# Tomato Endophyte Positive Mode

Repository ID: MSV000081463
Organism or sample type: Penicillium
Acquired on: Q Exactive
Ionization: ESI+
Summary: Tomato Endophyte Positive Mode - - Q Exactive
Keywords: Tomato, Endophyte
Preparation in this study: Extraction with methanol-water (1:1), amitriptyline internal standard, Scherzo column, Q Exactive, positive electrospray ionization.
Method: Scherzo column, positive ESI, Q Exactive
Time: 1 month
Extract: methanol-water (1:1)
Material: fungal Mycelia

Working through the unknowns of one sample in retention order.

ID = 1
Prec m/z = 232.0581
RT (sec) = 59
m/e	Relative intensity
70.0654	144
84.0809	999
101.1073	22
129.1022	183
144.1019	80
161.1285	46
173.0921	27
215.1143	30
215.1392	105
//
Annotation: Low-mass fragments fit 70.0654 C4H8N+. Tentative formulas, best first: C5H15NO7P+ (43% of fragment height). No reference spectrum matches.

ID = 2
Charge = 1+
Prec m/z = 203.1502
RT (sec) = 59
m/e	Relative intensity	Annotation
70.0654	790	C4H8N+
71.0606	169	C3H7N2+
72.0810	54	C4H10N+
88.0870	507	C3H10N3+
112.0869	30
115.0866	40	C5H11N2O+ (loss of C3H8N2O)
116.0706	524	C5H10NO2+ (loss of C3H9N3)
158.0926	98	C6H12N3O2+ (loss of C2H7N)
158.1289	377	C7H16N3O+ (loss of CH3NO)
203.1504	999	precursor
//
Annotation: Tentatively Symmetric dimethylarginine, CN=C(NC)NCCCC(N)C(=O)O (C8H18N4O2, [M+H]+). Likely class: Carboxylic acids and derivatives.
Candidates for C8H18N4O2 [M+H]+, with the chance of each: Symmetric dimethylarginine, CN=C(NC)NCCCC(N)C(=O)O, p=53% | N,N-dimethylarginine, [H]N=C(NCCCC(N)C(=O)O)N(C)C, p=12% | none of these, p=35%

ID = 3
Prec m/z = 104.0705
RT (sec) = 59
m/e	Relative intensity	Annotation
86.0601	227	C4H8NO+ (loss of H2O)
87.0441	999	C4H7O2+ (loss of NH3)
104.0709	41	precursor
//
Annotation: Likely gamma-Aminobutyric acid, NCCCC(=O)O (C4H9NO2, [M+H]+).
Candidates for C4H9NO2 [M+H]+, with the chance of each: gamma-Aminobutyric acid, NCCCC(=O)O, p=73% | none of these, p=27%

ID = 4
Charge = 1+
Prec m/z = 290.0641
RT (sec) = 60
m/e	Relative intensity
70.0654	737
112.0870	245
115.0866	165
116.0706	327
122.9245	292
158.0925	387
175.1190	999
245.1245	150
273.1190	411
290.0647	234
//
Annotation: Low-mass fragments fit 158.0925 C6H12N3O2+, 116.0706 C5H10NO2+, 115.0866 C5H11N2O+, 112.0870 C5H10N3+, 70.0654 C4H8N+. Formula: undetermined. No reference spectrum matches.

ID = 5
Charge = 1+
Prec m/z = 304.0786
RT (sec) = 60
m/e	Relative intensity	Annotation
70.0655	343	C4H8N+
72.0812	60	C4H10N+
84.0444	83	C4H6NO+
116.0709	108	C5H10NO2+
129.1022	57
158.0925	63
175.1191	236
184.0374	89	C6H11KNO3+
286.1513	69
304.0789	999	precursor
//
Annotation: Likely formula C10H19NO7 ([M+K]+, ion C10H19KNO7+). Another ion of the same compound would help confirm this.

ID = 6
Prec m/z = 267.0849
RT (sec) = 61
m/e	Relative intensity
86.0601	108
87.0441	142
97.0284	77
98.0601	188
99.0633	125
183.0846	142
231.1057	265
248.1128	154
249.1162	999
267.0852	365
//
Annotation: Composition C9H16KN4O3+; not identified further. Another ion of the same compound would help confirm this. Some main peaks are unassigned, so the spectrum may be mixed.

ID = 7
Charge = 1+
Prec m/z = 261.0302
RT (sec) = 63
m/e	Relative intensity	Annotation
70.0654	402	C4H8N+
84.0810	318	C5H10N+
86.0602	560	C4H8NO+
100.0758	319	C5H10NO+
114.0662	225
117.1023	145	C5H13N2O+
130.0864	140	C6H12NO2+
189.0873	350	C7H13N2O4+ (loss of HKS)
190.0906	238
261.0305	999	precursor
//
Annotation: Tentatively Cystathionine, NC(CCSCC(N)C(=O)O)C(=O)O (C7H14N2O4S, [M+K]+). Another ion of the same compound would help confirm this.

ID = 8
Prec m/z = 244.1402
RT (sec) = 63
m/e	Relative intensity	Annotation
84.0822	177
113.0345	125	C4H5N2O2+
124.0757	158	C7H10NO+
139.0866	580	C7H11N2O+
155.0815	214	C7H11N2O2+ (loss of C2H7N3O)
157.0973	227	C7H13N2O2+ (loss of C2H5N3O)
167.0816	572	C8H11N2O2+ (loss of CH7N3O)
185.0921	890	C8H13N2O3+ (loss of CH5N3)
209.0921	999
227.1018	785
//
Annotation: Ion formula probably C9H18N5O3+. Another ion of the same compound would help confirm this.
